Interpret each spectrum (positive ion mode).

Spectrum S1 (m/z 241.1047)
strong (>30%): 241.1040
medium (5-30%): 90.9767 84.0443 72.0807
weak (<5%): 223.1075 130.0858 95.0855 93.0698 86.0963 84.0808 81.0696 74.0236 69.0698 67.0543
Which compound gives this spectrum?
Fragments with one fitting formula: 95.0855 C7H11+, 86.0963 C5H12N+, 84.0808 C5H10N+, 84.0443 C4H6NO+, 81.0696 C6H9+, 74.0236 C2H4NO2+, 72.0807 C4H10N+, 69.0698 C5H9+, 67.0543 C5H7+. Often a marker: 84.0808 (lysine or pipecolate immonium), 84.0443 (glutamate or glutamine fragment); isomers are possible. Elutes at 339 s.

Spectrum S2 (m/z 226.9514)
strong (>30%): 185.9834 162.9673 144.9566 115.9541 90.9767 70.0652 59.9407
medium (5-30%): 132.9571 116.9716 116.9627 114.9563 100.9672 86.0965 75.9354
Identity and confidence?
Reads as inorganic or metal-containing ion. Elutes at 340 s.

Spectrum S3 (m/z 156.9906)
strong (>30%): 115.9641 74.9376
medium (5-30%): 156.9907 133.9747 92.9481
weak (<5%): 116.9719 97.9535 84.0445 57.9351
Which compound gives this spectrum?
Reads as inorganic or metal-containing ion. Elutes at 341 s.

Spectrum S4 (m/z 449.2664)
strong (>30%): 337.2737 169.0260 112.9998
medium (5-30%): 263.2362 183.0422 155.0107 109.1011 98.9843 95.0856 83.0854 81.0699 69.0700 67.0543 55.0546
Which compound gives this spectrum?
Tentatively CCCCCC=CCC=CCCCCCCCC(=O)OCC(O)COP(=O)(O)OC or a related isomer (C22H41O7P, [M+H]+). Elutes at 340 s.
Annotated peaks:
- 55.0546 C4H7+
- 67.0543 C5H7+
- 69.0700 C5H9+
- 81.0699 C6H9+
- 83.0854 C6H11+
- 95.0856 C7H11+
- 98.9843 H4O4P+
- 109.1011 C8H13+
- 112.9998 CH6O4P+
- 155.0107 C3H8O5P+
- 169.0260 C4H10O5P+
- 183.0422 C5H12O5P+
- 263.2362 C18H31O+
- 337.2737 C21H37O3+
Structure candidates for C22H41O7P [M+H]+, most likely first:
- CCCCCC=CCC=CCCCCCCCC(=O)OCC(O)COP(=O)(O)OC: 52%
- CCCCCC=CCC=CCCCCCCCC(=O)OC(CO)COP(=O)(O)OC (in silico): 4%
- something else: 44%

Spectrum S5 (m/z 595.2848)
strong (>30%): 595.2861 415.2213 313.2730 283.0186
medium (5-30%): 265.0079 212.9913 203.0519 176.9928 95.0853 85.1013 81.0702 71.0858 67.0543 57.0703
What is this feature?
Likely the lipid LPI 16:0 (C25H49O12P, [M+Na]+). Elutes at 339 s.
Annotated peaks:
- 57.0703 C4H9+
- 67.0543 C5H7+
- 71.0858 C5H11+
- 81.0702 C6H9+
- 85.1013 C6H13+
- 95.0853 C7H11+
- 176.9928 C3H7NaO5P+
- 203.0519 C6H12NaO6+
- 265.0079 C6H11NaO8P+
- 283.0186 C6H13NaO9P+
- 313.2730 C19H37O3+
- 415.2213 C19H37NaO6P+
- 595.2861 precursor

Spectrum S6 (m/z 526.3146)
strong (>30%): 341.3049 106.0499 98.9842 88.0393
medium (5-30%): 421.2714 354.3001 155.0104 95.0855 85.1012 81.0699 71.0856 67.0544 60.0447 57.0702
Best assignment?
Tentatively the lipid LPS 18:0 (C24H48NO9P, [M+H]+). Elutes at 344 s.
Annotated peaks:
- 57.0702 C4H9+
- 60.0447 C2H6NO+
- 67.0544 C5H7+
- 71.0856 C5H11+
- 81.0699 C6H9+
- 85.1012 C6H13+
- 88.0393 C3H6NO2+
- 95.0855 C7H11+
- 98.9842 H4O4P+
- 106.0499 C3H8NO3+
- 155.0104 C3H8O5P+
- 341.3049 C21H41O3+
- 354.3001 C21H40NO3+
- 421.2714 C21H42O6P+

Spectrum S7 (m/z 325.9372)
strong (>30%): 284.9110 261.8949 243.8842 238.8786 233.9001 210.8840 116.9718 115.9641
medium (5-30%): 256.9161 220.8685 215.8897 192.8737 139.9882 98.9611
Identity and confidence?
Reads as inorganic or metal-containing ion. Elutes at 344 s.

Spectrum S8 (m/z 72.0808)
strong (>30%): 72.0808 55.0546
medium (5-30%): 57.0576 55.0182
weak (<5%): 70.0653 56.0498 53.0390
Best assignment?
The ion is C4H10N+. Elutes at 339 s.
Annotated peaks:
- 55.0546 C4H7+
- 56.0498 C3H6N+
- 72.0808 precursor

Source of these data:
Organism: Mus musculus
MS platform: Q Exactive
Preparation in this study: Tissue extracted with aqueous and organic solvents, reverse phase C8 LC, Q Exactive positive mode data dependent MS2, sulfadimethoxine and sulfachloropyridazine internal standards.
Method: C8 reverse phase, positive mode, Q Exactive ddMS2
Treatment: uninfected control
Time: 12 days post infection
Material: small intestine contents
Study: Mice GIMap Small-Intestine Positive
MassIVE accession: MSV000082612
